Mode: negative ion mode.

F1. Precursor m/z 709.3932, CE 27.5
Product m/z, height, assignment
61.9882, 4, 
78.9591, 47, O3P-
83.0503, 4, C5H7O-
96.9695, 4, H2O4P-
125.0969, 4, C8H13O-
127.1127, 4, C8H15O-
152.9959, 67, C3H6O5P-
163.1127, 3, C11H15O-
165.1283, 3, C11H17O-
169.1233, 2, 
171.0061, 6, C3H8O6P-
201.1132, 71, C10H17O4-
202.1161, 4, 
209.1183, 77, C12H17O3-
210.1213, 5, 
227.0325, 7, C6H12O7P-
227.1298, 8, C12H19O4-
245.0429, 2, 
245.1387, 2, 
253.2169, 14, 
381.1315, 5, 
429.1529, 3, 
437.1565, 2, 
455.1687, 17, C18H32O11P-
473.1793, 67, C18H34O12P-
474.1825, 8, 
691.3842, 12, C34H60O12P- loss of H2O
709.3929, 100, precursor
Assignment: Tentative composition C34H62O13P-.

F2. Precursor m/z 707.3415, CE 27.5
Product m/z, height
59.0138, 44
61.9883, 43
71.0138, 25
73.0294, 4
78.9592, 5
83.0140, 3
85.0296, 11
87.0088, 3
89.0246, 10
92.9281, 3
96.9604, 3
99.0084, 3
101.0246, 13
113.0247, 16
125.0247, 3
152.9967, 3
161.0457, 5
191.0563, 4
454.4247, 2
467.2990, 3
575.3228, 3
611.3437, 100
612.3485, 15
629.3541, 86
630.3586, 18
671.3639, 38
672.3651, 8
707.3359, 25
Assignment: By mass alone: 113.0247 C5H5O3-, 101.0246 C4H5O3-, 89.0246 C3H5O3-, 85.0296 C4H5O2-, 71.0138 C3H3O2-, 59.0138 C2H3O2-. Possible markers: 113.0247 (hexuronic acid or hexose fragment). No formula scored well. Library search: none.

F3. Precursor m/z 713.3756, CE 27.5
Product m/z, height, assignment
57.0345, 3, 
59.0138, 100, C2H3O2-
61.9883, 17, 
71.0138, 22, C3H3O2-
73.0295, 7, C3H5O2-
83.0139, 3, 
85.0295, 11, C4H5O2-
87.0087, 3, 
89.0245, 7, C3H5O3-
95.0140, 3, 
97.0295, 2, 
99.0088, 3, 
101.0245, 10, C4H5O3-
113.0246, 18, C5H5O3-
119.0350, 3, 
124.0164, 3, 
125.0247, 6, C6H5O3-
143.0350, 5, C6H7O4-
161.0454, 5, C6H9O5-
449.2904, 2, 
593.3320, 11, 
611.3433, 45, 
612.3468, 9, 
629.3538, 19, 
630.3586, 3, 
653.3516, 3, 
671.3669, 5, C34H55O13- loss of C2H2O
713.3719, 4, precursor
Assignment: Tentative composition C36H57O14-. Estimated probability 0.81.

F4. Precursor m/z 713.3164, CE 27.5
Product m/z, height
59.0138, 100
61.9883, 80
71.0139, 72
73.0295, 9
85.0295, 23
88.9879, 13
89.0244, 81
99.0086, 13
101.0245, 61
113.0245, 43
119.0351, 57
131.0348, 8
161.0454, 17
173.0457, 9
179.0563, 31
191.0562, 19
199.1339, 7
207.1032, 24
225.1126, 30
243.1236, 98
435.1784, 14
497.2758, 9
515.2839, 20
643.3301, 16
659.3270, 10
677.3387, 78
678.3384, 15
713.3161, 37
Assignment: By mass alone: 113.0245 C5H5O3-, 101.0245 C4H5O3-, 99.0086 C4H3O3-, 89.0244 C3H5O3-, 85.0295 C4H5O2-, 73.0295 C3H5O2-, 71.0139 C3H3O2-, 59.0138 C2H3O2-. Possible markers: 113.0245 (hexuronic acid or hexose fragment), 89.0244 (lactate). No formula scored well. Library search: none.

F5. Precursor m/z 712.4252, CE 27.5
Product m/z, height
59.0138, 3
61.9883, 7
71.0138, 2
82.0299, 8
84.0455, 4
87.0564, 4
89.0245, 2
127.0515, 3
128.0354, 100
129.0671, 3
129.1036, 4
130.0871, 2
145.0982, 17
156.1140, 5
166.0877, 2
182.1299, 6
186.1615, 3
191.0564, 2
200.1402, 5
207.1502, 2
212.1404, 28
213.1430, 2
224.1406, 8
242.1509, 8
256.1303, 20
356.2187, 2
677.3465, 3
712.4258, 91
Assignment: By mass alone: 145.0982 C6H13N2O2-, 128.0354 C5H6NO3-, 82.0299 C4H4NO-. No formula scored well. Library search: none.

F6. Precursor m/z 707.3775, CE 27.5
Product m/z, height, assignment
59.0137, 11, C2H3O2-
61.9883, 6, 
70.0247, 5, 
78.9590, 77, O3P-
96.9694, 6, H2O4P-
97.0294, 4, C5H5O2-
99.0088, 7, C4H3O3-
152.9958, 100, C3H6O5P-
163.1126, 7, C11H15O-
171.0063, 10, C3H8O6P-
171.1027, 4, 
181.1232, 13, C11H17O2-
199.0971, 4, 
199.1338, 7, C11H19O3-
207.1025, 27, C12H15O3-
225.1130, 57, C12H17O4-
227.0329, 5, C6H12O7P-
243.1234, 25, 
253.2173, 6, C16H29O2-
277.2171, 33, 
278.2198, 5, 
279.2319, 4, 
379.1157, 11, 
387.2024, 4, 
453.1531, 23, C18H30O11P-
471.1633, 71, 
472.1656, 7, 
707.3770, 94, precursor
Assignment: Tentative composition C34H60O13P-.

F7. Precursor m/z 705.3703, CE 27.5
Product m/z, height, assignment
59.0138, 8, C2H3O2-
61.9883, 8, 
71.0138, 7, C3H3O2-
72.9930, 4, C2HO3-
73.0294, 2, 
75.0087, 100, C2H3O3-
85.0296, 3, 
89.0244, 5, C3H5O3-
101.0245, 5, C4H5O3-
113.0246, 3, 
119.0349, 2, 
161.0457, 1, 
467.3017, 3, 
629.3540, 41, C32H53O12- loss of C2H4O3
630.3584, 8, 
Assignment: Tentative composition C34H57O15-. Estimated probability 0.61.

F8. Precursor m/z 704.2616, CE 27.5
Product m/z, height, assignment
59.0138, 10, C2H3O2-
61.9883, 86, 
71.0139, 6, C3H3O2-
85.0294, 5, C4H5O2-
87.0089, 3, 
89.0245, 5, C3H5O3-
93.0346, 8, C6H5O-
96.9601, 3, 
97.0296, 3, 
99.0088, 9, C4H3O3-
101.0245, 5, C4H5O3-
113.0246, 3, 
121.0299, 3, 
125.0977, 3, 
133.0294, 3, 
161.0243, 6, C9H5O3-
163.1127, 5, C11H15O-
173.0455, 8, C7H9O5-
181.1236, 8, C11H17O2-
191.0561, 28, C7H11O6-
199.1345, 8, C11H19O3-
207.1026, 17, C12H15O3-
225.1130, 25, C12H17O4-
243.1237, 18, C12H19O5-
339.0507, 10, 
513.1042, 18, 
641.2656, 100, 
642.2686, 20, 
Assignment: Tentative composition C27H46NO20-. Estimated probability 0.68.

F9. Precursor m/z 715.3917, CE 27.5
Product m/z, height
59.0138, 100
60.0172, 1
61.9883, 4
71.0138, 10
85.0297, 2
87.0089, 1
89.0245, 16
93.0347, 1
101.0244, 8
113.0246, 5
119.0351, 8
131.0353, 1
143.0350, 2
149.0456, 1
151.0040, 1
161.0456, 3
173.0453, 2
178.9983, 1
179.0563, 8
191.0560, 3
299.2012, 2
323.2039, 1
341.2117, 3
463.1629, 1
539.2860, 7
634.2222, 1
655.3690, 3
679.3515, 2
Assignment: By mass alone: 113.0246 C5H5O3-, 101.0244 C4H5O3-, 89.0245 C3H5O3-, 71.0138 C3H3O2-, 59.0138 C2H3O2-. Possible markers: 89.0245 (lactate). No formula scored well. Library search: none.

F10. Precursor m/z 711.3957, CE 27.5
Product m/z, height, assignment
59.0138, 6, C2H3O2-
61.9883, 2, 
69.0346, 3, 
71.0138, 6, C3H3O2-
71.0503, 2, 
73.0296, 1, 
78.9591, 1, 
89.0244, 3, 
101.0244, 4, C4H5O3-
113.0247, 2, 
125.0976, 2, 
143.0713, 1, 
151.1130, 2, 
153.1285, 2, 
161.0971, 2, 
171.1023, 2, 
179.1079, 6, C11H15O2-
197.1183, 83, C11H17O3-
198.1220, 5, 
223.0974, 1, 
241.1077, 4, 
249.1854, 2, 
251.2016, 30, C16H27O2-
252.2052, 2, 
253.0927, 3, 
277.2183, 4, C18H29O2-
477.1974, 3, 
711.3958, 100, precursor
Assignment: Tentative composition C37H59O13-. Estimated probability 0.65.

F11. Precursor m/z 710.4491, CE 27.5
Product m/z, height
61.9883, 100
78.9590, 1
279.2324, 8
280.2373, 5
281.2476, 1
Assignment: Tentative composition C38H64NO11-. Estimated probability 0.52.

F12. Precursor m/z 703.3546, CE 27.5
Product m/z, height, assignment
55.0189, 3, 
57.0345, 3, 
58.0059, 3, 
59.0138, 100, C2H3O2-
71.0138, 60, C3H3O2-
72.9931, 5, C2HO3-
73.0295, 14, C3H5O2-
75.0087, 4, C2H3O3-
83.0138, 6, C4H3O2-
85.0295, 19, C4H5O2-
87.0086, 5, C3H3O3-
89.0245, 44, C3H5O3-
95.0139, 5, C5H3O2-
99.0088, 5, C4H3O3-
101.0245, 36, C4H5O3-
111.0089, 7, C5H3O3-
113.0246, 35, C5H5O3-
119.0350, 21, C4H7O4-
129.0195, 3, 
131.0353, 3, 
141.0193, 3, 
143.0352, 3, 
159.0296, 3, 
161.0457, 10, C6H9O5-
179.0565, 6, C6H11O6-
643.3333, 8, C32H51O13- loss of C2H4O2
661.3438, 7, C32H53O14- loss of C2H2O
703.3559, 3, precursor
Assignment: Ion C34H55O15-, likely [M+CH3COO]- of C32H52O13; structure open. Estimated probability 0.84.

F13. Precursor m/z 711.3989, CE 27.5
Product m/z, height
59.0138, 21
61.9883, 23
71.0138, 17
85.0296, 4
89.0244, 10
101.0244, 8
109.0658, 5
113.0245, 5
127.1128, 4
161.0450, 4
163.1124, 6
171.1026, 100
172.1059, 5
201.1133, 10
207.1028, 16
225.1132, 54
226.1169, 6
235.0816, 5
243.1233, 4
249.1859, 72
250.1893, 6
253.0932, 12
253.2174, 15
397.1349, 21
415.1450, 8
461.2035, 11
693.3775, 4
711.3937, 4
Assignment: By mass alone: 109.0658 C7H9O-, 101.0244 C4H5O3-, 89.0244 C3H5O3-, 71.0138 C3H3O2-, 59.0138 C2H3O2-. No formula scored well. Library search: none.

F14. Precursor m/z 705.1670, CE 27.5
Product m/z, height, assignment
59.0137, 3, 
61.9883, 8, 
67.0189, 5, C4H3O-
71.0138, 3, 
74.0248, 3, 
85.0295, 14, C4H5O2-
87.0088, 9, C3H3O3-
93.0346, 30, C6H5O-
109.0297, 3, 
111.0453, 5, C6H7O2-
127.0402, 3, 
133.0296, 14, C8H5O2-
135.0452, 8, C8H7O2-
161.0243, 50, C9H5O3-
162.0276, 2, 
173.0453, 15, C7H9O5-
177.0196, 5, C9H5O4-
179.0345, 6, 
191.0560, 91, C7H11O6-
192.0595, 3, 
203.0822, 3, 
245.0935, 6, 
339.0507, 27, 
340.0545, 2, 
351.0714, 9, 
508.1976, 4, 
513.1033, 100, 
514.1067, 16, 
Assignment: Tentative composition C32H33O18-. Estimated probability 0.83.

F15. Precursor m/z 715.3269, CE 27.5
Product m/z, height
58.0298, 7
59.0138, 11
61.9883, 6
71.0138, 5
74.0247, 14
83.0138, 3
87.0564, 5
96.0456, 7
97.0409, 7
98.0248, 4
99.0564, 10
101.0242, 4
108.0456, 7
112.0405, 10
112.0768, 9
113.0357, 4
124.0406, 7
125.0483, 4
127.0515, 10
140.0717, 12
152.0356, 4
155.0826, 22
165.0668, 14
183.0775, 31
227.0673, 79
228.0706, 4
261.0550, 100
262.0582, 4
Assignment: By mass alone: 155.0826 C7H11N2O2-, 140.0717 C7H10NO2-, 127.0515 C5H7N2O2-, 124.0406 C6H6NO2-, 112.0768 C6H10NO-, 112.0405 C5H6NO2-, 108.0456 C6H6NO-, 99.0564 C4H7N2O-, 97.0409 C4H5N2O-, 96.0456 C5H6NO-, 74.0247 C2H4NO2-, 59.0138 C2H3O2-, 58.0298 C2H4NO-. No formula scored well. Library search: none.

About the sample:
Organism listed for the study: Lycium chinense
Instrument: Q Exactive
Title: Reference metabolome of Lycium chinense, several tissues, redundant spectra removed
